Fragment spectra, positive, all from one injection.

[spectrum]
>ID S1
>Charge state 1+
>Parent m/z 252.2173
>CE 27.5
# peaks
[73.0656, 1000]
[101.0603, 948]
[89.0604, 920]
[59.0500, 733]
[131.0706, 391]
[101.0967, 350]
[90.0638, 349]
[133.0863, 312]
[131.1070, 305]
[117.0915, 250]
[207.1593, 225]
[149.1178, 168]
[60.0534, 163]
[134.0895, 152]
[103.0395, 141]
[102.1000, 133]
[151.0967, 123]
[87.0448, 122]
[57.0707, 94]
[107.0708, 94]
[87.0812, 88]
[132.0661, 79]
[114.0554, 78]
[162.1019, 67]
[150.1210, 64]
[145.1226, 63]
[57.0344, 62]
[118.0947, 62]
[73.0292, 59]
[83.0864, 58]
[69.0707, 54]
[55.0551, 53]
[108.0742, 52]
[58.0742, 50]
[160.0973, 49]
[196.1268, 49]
Ion C12H30NO4+, likely [M+NH4]+ of C12H26O4; structure open. Likely class: Organooxygen compounds. RT 0.9 min.
Fragment ions: 207.1593 C10H23O4+ (loss of C2H7N) | 151.0967 C6H15O4+ | 149.1178 C7H17O3+ | 133.0863 C6H13O3+ | 131.1070 C7H15O2+ | 131.0706 C6H11O3+ | 117.0915 C6H13O2+ | 107.0708 C4H11O3+ | 103.0395 C4H7O3+ | 101.0967 C6H13O+ | 101.0603 C5H9O2+ | 89.0604 C4H9O2+ | 87.0812 C5H11O+ | 87.0448 C4H7O2+ | 83.0864 C6H11+ | 73.0656 C4H9O+ | 73.0292 C3H5O2+ | 69.0707 C5H9+ | 59.0500 C3H7O+ | 57.0707 C4H9+ | 57.0344 C3H5O+ | 55.0551 C4H7+

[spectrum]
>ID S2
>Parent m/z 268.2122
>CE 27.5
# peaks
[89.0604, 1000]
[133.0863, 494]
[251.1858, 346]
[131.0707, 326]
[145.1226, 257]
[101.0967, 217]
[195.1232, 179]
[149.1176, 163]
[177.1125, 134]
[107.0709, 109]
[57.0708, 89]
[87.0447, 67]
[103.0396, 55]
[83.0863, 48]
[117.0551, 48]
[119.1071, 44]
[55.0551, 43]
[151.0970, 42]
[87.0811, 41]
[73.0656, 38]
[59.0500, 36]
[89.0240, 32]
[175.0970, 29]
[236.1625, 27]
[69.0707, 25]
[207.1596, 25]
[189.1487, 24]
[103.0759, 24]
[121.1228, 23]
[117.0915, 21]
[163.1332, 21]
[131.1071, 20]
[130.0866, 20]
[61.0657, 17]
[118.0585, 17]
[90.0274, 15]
Likely Tetraethyleneglycol monobutyl ether, CCCCOCCOCCOCCOCCO (C12H26O5, [M+NH4]+). Likely class: Organooxygen compounds. RT 0.9 min.
Candidates for C12H26O5 [M+NH4]+, with the chance of each: Tetraethyleneglycol monobutyl ether, CCCCOCCOCCOCCOCCO 0.88 | none of these 0.12
Fragment ions: 251.1858 C12H27O5+ (loss of NH3) | 195.1232 C8H19O5+ (*OCCOCCOCCOCCO) | 151.0970 C6H15O4+ (*OCCOCCOCCO) | 149.1176 C7H17O3+ | 145.1226 C8H17O2+ (*CCOCCOCCCC) | 133.0863 C6H13O3+ (*CCOCCOCCO) | 131.0707 C6H11O3+ | 119.1071 C6H15O2+ (*OCCOCCCC) | 117.0551 C5H9O3+ | 107.0709 C4H11O3+ (*OCCOCCO) | 103.0396 C4H7O3+ | 101.0967 C6H13O+ (*CCOCCCC) | 89.0604 C4H9O2+ (*CCOCCO) | 87.0811 C5H11O+ (*COCCCC) | 87.0447 C4H7O2+ | 83.0863 C6H11+ | 57.0708 C4H9+ (*CCCC) | 55.0551 C4H7+

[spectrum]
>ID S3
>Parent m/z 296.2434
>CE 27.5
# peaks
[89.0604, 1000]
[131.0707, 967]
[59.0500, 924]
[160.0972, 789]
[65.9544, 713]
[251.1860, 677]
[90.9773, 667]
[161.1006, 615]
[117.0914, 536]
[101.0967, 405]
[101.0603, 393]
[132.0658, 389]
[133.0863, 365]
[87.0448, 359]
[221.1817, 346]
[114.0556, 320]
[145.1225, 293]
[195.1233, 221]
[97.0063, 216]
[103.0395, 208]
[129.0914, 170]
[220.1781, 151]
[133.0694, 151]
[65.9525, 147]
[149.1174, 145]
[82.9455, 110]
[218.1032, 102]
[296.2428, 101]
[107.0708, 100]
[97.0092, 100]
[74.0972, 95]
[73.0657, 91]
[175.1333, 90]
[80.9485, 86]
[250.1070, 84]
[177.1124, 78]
Tentative composition C14H34NO5+. This spectrum alone may not be enough to confirm it. The spectrum may be mixed. RT 0.9 min.
Fragment ions: 296.2428 C14H34NO5+ precursor | 251.1860 C12H27O5+ (loss of C2H7N) | 195.1233 C8H19O5+ | 160.0972 C7H14NO3+ | 149.1174 C7H17O3+ | 145.1225 C8H17O2+ | 133.0863 C6H13O3+ | 131.0707 C6H11O3+ | 129.0914 C7H13O2+ | 117.0914 C6H13O2+ | 107.0708 C4H11O3+ | 103.0395 C4H7O3+ | 101.0967 C6H13O+ | 101.0603 C5H9O2+ | 89.0604 C4H9O2+ | 87.0448 C4H7O2+ | 73.0657 C4H9O+ | 59.0500 C3H7O+

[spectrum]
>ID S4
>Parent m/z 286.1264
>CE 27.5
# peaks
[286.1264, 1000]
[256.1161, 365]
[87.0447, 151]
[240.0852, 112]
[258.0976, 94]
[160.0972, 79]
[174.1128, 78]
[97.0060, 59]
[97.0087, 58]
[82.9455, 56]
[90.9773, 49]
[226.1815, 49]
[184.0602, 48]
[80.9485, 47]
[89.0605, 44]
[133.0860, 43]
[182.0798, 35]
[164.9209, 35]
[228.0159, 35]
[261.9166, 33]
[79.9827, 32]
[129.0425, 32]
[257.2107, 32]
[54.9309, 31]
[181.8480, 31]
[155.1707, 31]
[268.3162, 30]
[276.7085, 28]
Tentative composition C11H21NNaO6+. This ion alone may not settle the call. RT 0.9 min.
Fragment ions: 286.1264 C11H21NNaO6+ precursor | 256.1161 C10H19NNaO5+ (loss of CH2O) | 240.0852 C9H15NNaO5+ (loss of C2H6O) | 184.0602 C8H10NO4+ | 182.0798 C7H13NNaO3+ | 174.1128 C8H16NO3+ | 160.0972 C7H14NO3+ | 133.0860 C6H13O3+ | 89.0605 C4H9O2+ | 87.0447 C4H7O2+

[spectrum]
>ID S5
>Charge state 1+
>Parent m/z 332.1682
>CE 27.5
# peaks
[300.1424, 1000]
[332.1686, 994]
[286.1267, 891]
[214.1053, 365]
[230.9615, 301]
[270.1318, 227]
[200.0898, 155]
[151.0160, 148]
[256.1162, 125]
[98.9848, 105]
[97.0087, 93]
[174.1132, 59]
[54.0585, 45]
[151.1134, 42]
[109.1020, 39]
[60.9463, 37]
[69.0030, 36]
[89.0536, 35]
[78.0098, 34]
Tentative composition C13H27NNaO7+. This ion alone may not settle the call. RT 0.9 min.
Fragment ions: 332.1686 C13H27NNaO7+ precursor | 300.1424 C12H23NNaO6+ (loss of CH4O) | 286.1267 C11H21NNaO6+ (loss of C2H6O) | 270.1318 C11H21NNaO5+ (loss of C2H6O2) | 256.1162 C10H19NNaO5+ (loss of C3H8O2) | 214.1053 C8H17NNaO4+ | 200.0898 C7H15NNaO4+ | 174.1132 C8H16NO3+

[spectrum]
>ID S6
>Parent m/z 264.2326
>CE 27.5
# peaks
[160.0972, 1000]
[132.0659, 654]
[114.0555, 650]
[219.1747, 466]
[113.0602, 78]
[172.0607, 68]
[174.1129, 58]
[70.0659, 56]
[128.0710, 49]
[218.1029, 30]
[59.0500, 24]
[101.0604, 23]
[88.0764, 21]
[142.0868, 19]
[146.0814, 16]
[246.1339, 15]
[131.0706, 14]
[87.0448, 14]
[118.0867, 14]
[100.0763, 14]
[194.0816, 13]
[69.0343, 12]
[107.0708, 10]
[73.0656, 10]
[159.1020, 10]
Precursor loses C2H7N to 219.1747. No confident formula. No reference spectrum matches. The spectrum may be mixed. RT 0.9 min.

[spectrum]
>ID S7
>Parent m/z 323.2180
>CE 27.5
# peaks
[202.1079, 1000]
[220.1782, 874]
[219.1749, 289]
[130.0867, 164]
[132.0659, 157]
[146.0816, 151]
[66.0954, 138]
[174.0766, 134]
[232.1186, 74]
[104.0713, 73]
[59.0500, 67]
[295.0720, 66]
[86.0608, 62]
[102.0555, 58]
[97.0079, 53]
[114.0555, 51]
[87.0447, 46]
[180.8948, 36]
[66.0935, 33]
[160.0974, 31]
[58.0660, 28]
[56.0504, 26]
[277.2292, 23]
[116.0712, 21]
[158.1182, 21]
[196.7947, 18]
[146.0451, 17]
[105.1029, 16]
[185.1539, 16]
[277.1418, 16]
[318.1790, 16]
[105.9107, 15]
Tentative composition C14H31N2O6+. This ion alone may not settle the call. RT 0.9 min.
Fragment ions: 174.0766 C7H12NO4+ | 146.0816 C6H12NO3+ | 132.0659 C5H10NO3+ | 130.0867 C6H12NO2+ | 114.0555 C5H8NO2+ | 104.0713 C4H10NO2+ | 102.0555 C4H8NO2+ | 87.0447 C4H7O2+ | 86.0608 C4H8NO+ | 59.0500 C3H7O+

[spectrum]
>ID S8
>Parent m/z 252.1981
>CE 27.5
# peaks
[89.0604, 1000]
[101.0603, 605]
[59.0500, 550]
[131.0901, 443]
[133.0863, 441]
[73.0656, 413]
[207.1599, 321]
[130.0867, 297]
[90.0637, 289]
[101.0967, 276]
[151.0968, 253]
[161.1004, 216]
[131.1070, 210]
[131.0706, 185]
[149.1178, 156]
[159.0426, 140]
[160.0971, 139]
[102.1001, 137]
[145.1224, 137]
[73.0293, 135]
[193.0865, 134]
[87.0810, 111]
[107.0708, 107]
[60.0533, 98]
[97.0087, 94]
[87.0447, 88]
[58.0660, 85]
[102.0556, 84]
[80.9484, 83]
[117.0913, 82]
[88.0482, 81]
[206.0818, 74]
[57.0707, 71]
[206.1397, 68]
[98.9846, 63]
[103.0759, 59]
Tentative composition C15H26NO2+. The spectrum may be mixed. RT 0.9 min.
Fragment ions: 145.1224 C8H17O2+ | 131.1070 C7H15O2+ | 130.0867 C6H12NO2+ | 117.0913 C6H13O2+ | 103.0759 C5H11O2+ | 102.0556 C4H8NO2+ | 101.0967 C6H13O+ | 101.0603 C5H9O2+ | 87.0810 C5H11O+ | 87.0447 C4H7O2+ | 73.0656 C4H9O+ | 73.0293 C3H5O2+ | 59.0500 C3H7O+ | 58.0660 C3H8N+ | 57.0707 C4H9+

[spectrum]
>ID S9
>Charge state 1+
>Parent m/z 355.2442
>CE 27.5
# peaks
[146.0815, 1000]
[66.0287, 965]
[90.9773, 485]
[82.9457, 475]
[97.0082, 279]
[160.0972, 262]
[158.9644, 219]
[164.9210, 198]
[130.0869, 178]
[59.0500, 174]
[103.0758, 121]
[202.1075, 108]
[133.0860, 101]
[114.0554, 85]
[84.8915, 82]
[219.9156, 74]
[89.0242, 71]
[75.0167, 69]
Tentative composition C15H35N2O7+. This ion alone may not settle the call. Much of the strong signal is not assigned to this ion. RT 0.9 min.

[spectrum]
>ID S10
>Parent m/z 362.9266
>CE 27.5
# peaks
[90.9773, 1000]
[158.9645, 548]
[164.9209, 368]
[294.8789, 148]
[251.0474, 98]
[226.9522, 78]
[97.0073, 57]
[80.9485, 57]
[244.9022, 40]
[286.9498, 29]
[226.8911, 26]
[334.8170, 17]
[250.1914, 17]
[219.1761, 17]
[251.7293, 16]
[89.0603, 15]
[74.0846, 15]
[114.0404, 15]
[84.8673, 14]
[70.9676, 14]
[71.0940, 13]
Likely inorganic or metal-containing ion. RT 0.9 min.

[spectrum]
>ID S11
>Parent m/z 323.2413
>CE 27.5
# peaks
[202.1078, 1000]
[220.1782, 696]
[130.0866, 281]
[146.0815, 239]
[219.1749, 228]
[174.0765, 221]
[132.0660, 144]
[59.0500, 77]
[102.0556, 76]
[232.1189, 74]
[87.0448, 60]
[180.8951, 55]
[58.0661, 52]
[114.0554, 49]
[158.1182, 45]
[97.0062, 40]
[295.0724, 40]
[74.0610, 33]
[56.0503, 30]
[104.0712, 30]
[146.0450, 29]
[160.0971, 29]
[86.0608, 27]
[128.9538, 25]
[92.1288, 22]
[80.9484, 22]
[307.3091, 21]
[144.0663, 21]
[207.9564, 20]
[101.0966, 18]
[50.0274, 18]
Composition C19H32NO3+; not identified further. The selected precursor is its M+1 isotope peak. The spectrum may be mixed. RT 0.9 min.

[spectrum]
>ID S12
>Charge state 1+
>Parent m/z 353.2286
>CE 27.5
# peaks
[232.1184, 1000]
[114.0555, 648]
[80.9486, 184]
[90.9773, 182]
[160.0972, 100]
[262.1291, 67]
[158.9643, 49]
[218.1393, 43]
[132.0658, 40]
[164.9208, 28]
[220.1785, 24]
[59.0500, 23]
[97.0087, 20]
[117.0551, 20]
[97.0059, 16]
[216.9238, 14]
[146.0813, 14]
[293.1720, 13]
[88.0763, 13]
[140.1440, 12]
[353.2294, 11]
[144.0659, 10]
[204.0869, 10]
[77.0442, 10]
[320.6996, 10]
Tentative composition C15H33N2O7+. This ion alone may not settle the call. Much of the strong signal is not assigned to this ion. RT 1.0 min.

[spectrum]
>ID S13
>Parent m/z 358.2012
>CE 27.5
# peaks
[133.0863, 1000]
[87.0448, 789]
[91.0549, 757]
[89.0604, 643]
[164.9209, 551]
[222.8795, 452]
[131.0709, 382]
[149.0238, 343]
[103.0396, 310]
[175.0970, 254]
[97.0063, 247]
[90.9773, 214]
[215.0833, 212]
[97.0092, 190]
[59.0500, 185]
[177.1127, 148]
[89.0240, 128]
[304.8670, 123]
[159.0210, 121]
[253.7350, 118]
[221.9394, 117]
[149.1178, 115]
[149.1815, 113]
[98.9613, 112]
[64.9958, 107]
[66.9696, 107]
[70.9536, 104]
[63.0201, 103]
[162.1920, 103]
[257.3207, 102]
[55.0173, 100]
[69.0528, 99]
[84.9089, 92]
Tentative composition C21H28NO4+. This scan alone may not settle the call. RT 1.0 min.
Fragment ions: 175.0970 C8H15O4+ | 149.1178 C7H17O3+ | 149.0238 C8H5O3+ | 131.0709 C6H11O3+ | 103.0396 C4H7O3+ | 91.0549 C7H7+ | 89.0240 C3H5O3+ | 87.0448 C4H7O2+ | 59.0500 C3H7O+ | 55.0173 C3H3O+

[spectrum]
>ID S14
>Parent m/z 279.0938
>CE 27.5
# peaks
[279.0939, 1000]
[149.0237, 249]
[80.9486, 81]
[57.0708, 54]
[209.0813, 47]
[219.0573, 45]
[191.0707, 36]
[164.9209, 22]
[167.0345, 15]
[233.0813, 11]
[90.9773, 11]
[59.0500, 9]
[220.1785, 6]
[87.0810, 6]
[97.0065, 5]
Tentative composition C18H16OP+. The spectrum may be mixed. RT 1.0 min.

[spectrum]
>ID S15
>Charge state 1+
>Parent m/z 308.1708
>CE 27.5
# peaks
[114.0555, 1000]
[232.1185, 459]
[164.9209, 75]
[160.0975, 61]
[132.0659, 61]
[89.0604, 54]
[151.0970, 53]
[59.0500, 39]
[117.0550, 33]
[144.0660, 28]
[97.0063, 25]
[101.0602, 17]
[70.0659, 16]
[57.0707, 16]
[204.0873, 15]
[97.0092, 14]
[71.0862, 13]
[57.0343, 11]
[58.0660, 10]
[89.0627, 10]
Ion C13H26NO7+, likely [M+H]+ of C13H25NO7; structure open. RT 1.0 min.
Fragment ions: 232.1185 C10H18NO5+ (loss of C3H8O2) | 160.0975 C7H14NO3+ | 151.0970 C6H15O4+ | 132.0659 C5H10NO3+ | 114.0555 C5H8NO2+ | 89.0604 C4H9O2+

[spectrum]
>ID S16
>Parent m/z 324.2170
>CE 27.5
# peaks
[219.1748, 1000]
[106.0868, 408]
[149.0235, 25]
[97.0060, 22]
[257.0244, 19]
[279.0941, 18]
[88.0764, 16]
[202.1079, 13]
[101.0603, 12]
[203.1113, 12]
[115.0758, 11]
Tentative composition C18H30NO4+. The spectrum may be mixed. RT 1.0 min.
Fragment ions: 219.1748 C15H23O+

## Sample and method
Sample origin: Homo sapiens
MS platform: Thermo Q Exactive Orbitrap
Sample metadata: time: day 0; method: hexane phase; reversed phase C18; positive mode; material: Adipocyte spheroids; strain: TERT-hWA; extract: hexane phase; treatment: adipogenic differentiation cocktail
Data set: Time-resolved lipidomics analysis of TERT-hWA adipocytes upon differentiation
